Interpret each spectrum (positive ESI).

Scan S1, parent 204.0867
60.081 = 10 (C3H10N+)
70.065 = 13 (C4H8N+)
71.049 = 6 (C4H7O+)
71.060 = 12
72.064 = 4
84.045 = 16 (C4H6NO+)
85.029 = 100 (C4H5O2+)
100.076 = 6 (C5H10NO+)
126.055 = 24 (C6H8NO2+ (loss of C2H6O3))
130.065 = 7
131.068 = 10
138.010 = 17
138.055 = 8 (C7H8NO2+ (loss of CH6O3))
144.066 = 9 (C6H10NO3+ (loss of C2H4O2))
144.102 = 4
145.050 = 21 (C6H9O4+ (loss of C2H5NO))
158.060 = 10
158.079 = 34
186.076 = 7 (C8H12NO4+ (loss of H2O))
204.086 = 65 (precursor)
Call: Ion C8H14NO5+, likely [M+H]+ of C8H13NO5; structure open. CE 30.

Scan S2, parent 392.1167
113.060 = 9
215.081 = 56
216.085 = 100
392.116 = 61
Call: Tentative composition C18H19N2O8+. What was isolated is the M+1 isotope of that ion. CE 30.

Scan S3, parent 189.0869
58.065 = 22 (C3H8N+)
59.069 = 5
60.081 = 8 (C3H10N+)
72.044 = 7 (C3H6NO+)
72.081 = 100 (C4H10N+)
73.084 = 68
84.081 = 38 (C5H10N+)
85.084 = 6
86.060 = 19 (C4H8NO+)
100.076 = 68 (C5H10NO+ (loss of C2H3NO3))
101.079 = 68
112.112 = 6
113.115 = 13
114.091 = 22 (C6H12NO+ (loss of CHNO3))
115.095 = 32
117.102 = 9 (C5H13N2O+ (loss of C2O3))
118.106 = 10
130.086 = 22 (C6H12NO2+ (loss of CHNO2))
132.066 = 35 (C5H10NO3+ (loss of C2H3NO))
132.121 = 5
144.081 = 10
172.153 = 78
189.087 = 26 (precursor)
Call: Ion C7H13N2O4+, likely [M+H]+ of C7H12N2O4; structure open. CE 30.
Ranked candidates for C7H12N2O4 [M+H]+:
  glycyl-hydroxyproline, NCC(=O)N1CC(O)CC1C(=O)O 0.49
  not listed 0.51

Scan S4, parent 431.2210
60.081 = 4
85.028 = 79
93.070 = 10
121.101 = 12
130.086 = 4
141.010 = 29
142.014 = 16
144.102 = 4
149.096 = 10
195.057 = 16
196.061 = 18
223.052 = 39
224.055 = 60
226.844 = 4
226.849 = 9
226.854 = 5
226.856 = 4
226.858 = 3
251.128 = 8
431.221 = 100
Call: Small ions: 149.096 C10H13O+, 144.102 C7H14NO2+, 142.014 C5H4NO4+, 130.086 C6H12NO2+, 121.101 C9H13+, 93.070 C7H9+, 85.028 C4H5O2+, 60.081 C3H10N+. Commonly read as 85.028 (the acylcarnitine marker), though other structures fit. CE 30.

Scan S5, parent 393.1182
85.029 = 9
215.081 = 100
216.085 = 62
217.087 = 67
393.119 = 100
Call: Precursor loses C6H8O6 to 217.087. Small ions: 85.029 C4H5O2+. CE 30.

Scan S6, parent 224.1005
92.047 = 7 (C4H7NNa+)
93.042 = 17 (C3H6N2Na+)
125.015 = 7
136.037 = 100 (C5H7NNaO2+ (loss of C3H8N2O))
162.100 = 8 (C7H13N3Na+ (loss of CH2O3))
165.055 = 4
206.090 = 14 (C8H13N3NaO2+ (loss of H2O))
207.038 = 5
207.057 = 8
224.101 = 12 (precursor)
Call: Ion C8H15N3NaO3+, likely [M+Na]+ of C8H15N3O3; structure open. CE 30.

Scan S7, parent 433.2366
60.081 = 5 (C3H10N+)
67.054 = 3 (C5H7+)
81.070 = 5 (C6H9+)
85.028 = 57 (C4H5O2+)
90.977 = 10
109.101 = 3 (C8H13+)
122.027 = 3 (C3H8NO2S+)
123.117 = 3 (C9H15+)
130.086 = 7 (C6H12NO2+)
144.102 = 7 (C7H14NO2+)
151.112 = 5 (C10H15O+)
158.964 = 4
169.122 = 4 (C10H17O2+)
226.853 = 17
226.952 = 6
228.956 = 5
230.121 = 2 (C11H20NO2S+)
253.143 = 18 (C14H21O4+)
365.046 = 3
433.237 = 100 (precursor)
Call: Ion C20H37N2O6S+, likely [M+H]+ of C20H36N2O6S; structure open. A better scan would help confirm this. CE 30.
Ranked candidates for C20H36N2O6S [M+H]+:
  CCCCCC=CC(CC(=O)OC(CC(=O)[O-])C[N+](C)(C)C)SCC(N)C(=O)O (in silico) 0.12
  CCCCCC=CC(CC(=O)OC(CCC(=O)[O-])[N+](C)(C)C)SCC(N)C(=O)O (in silico) 0.03
  not listed 0.85

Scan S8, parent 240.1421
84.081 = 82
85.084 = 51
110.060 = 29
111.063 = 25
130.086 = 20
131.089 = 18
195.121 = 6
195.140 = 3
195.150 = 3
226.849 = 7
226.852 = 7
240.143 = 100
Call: Ion C12H19N2O3+, likely [M+H]+ of C12H18N2O3; structure open. What was isolated is the M+1 isotope of that ion. CE 30.

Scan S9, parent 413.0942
62.982 = 5
84.081 = 3 (C5H10N+)
104.992 = 2
215.081 = 3 (C12H11N2O2+)
226.843 = 5
226.846 = 7
226.852 = 7
226.858 = 2
237.062 = 32 (C12H10N2NaO2+)
353.072 = 3
395.082 = 3
413.093 = 100 (precursor)
Call: Ion C18H18N2NaO8+, likely [M+Na]+ of C18H18N2O8; structure open. This ion alone may not settle the call. CE 30.

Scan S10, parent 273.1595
91.054 = 13 (C7H7+)
92.058 = 10
107.049 = 17 (C7H7O+)
124.076 = 8 (C7H10NO+)
134.096 = 12 (C9H12N+)
135.100 = 11
136.103 = 7
141.066 = 100 (C6H9N2O2+)
150.091 = 10 (C9H12NO+)
273.162 = 13 (precursor)
Call: Ion C16H21N2O2+, likely [M+H]+ of C16H20N2O2; structure open. CE 30.

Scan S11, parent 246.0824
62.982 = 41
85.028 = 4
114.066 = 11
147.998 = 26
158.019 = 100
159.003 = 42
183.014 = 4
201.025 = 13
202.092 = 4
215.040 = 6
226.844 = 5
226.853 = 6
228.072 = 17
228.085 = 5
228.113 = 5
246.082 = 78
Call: Precursor loses H2O to 228.072, C2H7N to 201.025. Small ions: 114.066 C4H8N3O+. CE 30.

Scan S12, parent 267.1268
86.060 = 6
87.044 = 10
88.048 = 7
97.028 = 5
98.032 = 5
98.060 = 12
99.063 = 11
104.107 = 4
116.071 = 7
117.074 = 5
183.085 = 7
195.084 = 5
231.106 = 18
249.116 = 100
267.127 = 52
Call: Composition C10H20NO7+; not identified further. What was isolated is the M+1 isotope of that ion. CE 30.

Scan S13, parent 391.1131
215.081 = 100 (C12H11N2O2+)
391.113 = 51 (precursor)
Call: Ion C18H19N2O8+, likely [M+H]+ of C18H18N2O8; structure open. CE 30.

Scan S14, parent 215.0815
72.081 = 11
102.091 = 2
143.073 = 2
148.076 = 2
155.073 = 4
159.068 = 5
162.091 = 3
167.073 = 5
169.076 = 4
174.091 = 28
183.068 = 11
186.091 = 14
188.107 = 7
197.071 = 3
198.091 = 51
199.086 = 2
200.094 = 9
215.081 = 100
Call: Ion C12H11N2O2+, likely [M+H]+ of C12H10N2O2; structure open. CE 30.

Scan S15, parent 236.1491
57.034 = 3 (C3H5O+)
58.065 = 5 (C3H8N+)
59.073 = 3
60.081 = 3 (C3H10N+ protonated trimethylamine)
73.028 = 1 (C3H5O2+)
75.044 = 3 (C3H7O2+)
85.028 = 1 (C4H5O2+)
87.044 = 4 (C4H7O2+)
89.042 = 1
104.082 = 1
105.055 = 1 (C4H9O3+)
131.070 = 1 (C6H11O3+)
144.102 = 1 (C7H14NO2+ (loss of C3H8O3))
177.046 = 1
218.084 = 1
226.840 = 1
226.844 = 1
226.846 = 1
226.849 = 1
226.851 = 2
226.855 = 2
226.859 = 1
236.149 = 100 (precursor)
Call: Likely C[N+](C)(C)C(CCOCC(O)CO)C(=O)[O-] (C10H21NO5, [M+H]+). CE 30.
Ranked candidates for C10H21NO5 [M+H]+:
  C[N+](C)(C)C(CCOCC(O)CO)C(=O)[O-] 0.73
  not listed 0.27

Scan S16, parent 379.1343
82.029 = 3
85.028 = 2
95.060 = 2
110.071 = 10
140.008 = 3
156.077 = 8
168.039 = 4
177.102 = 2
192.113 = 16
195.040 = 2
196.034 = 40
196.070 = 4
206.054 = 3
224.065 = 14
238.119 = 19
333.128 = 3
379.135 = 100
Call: Small ions: 156.077 C6H10N3O2+, 110.071 C5H8N3+, 82.029 C4H4NO+. Commonly read as 110.071 (histidine immonium), though other structures fit. CE 30.
